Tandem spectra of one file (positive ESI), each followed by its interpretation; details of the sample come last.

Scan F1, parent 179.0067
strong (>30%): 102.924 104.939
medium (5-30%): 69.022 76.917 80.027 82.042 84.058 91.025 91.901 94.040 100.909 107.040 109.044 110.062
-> Reads as inorganic or metal-containing ion. This scan alone may not settle the call. Confidence 0.78. Retention 0.3 min.

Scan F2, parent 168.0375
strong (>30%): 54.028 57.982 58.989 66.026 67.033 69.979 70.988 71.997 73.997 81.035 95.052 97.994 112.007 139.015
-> Tentative composition C4H7N3NaO3+. This ion alone may not settle the call. Much of the strong signal is not assigned to this ion. Retention 0.4 min.

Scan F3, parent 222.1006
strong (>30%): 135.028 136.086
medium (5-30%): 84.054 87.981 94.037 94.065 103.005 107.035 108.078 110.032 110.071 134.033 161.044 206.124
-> By mass alone: 94.065 C6H8N+, 84.054 C3H6N3+. Retention 0.4 min.

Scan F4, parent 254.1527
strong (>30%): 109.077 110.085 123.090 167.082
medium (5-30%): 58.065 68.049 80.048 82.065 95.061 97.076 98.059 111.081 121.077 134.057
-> By mass alone: 109.077 C6H9N2+, 95.061 C5H7N2+, 58.065 C3H8N+. Retention 0.4 min.

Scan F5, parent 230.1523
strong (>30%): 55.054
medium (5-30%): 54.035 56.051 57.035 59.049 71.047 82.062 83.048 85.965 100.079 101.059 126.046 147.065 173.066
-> Formula candidates: C15H20NO+ 0.74. Top candidate: [M+H]+ of C15H19NO. Under C15H20NO+: peaks explained: 83.048 C5H7O+, 59.049 C3H7O+, 56.051 C3H6N+, 55.054 C4H7+, 54.035 C3H4N+. Retention 0.4 min.

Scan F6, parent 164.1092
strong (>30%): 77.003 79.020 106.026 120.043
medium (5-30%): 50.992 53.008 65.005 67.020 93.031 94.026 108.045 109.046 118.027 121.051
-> By mass alone: 108.045 C6H6NO+. Retention 0.5 min.

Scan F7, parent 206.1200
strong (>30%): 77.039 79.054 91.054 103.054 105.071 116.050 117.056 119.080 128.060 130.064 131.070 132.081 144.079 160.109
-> Unassigned. Retention 0.6 min.

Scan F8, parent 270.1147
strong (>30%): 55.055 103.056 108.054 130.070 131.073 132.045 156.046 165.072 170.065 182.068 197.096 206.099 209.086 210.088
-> Mass differences fit CH2O2 + H2O to 206.099. By mass alone: 55.055 C4H7+. Retention 0.7 min.

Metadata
Study organism: Marine sponges, algae and tunicates
Study design: The study prioritised one sponge extract containing a new alkaloid family.
Method: UPLC-QTOF MS/MS, Agilent 6545
Material: marine sponge n-BuOH extract
Extract: n-BuOH partition of EtOH extract
Study: Marine Specimens Lab
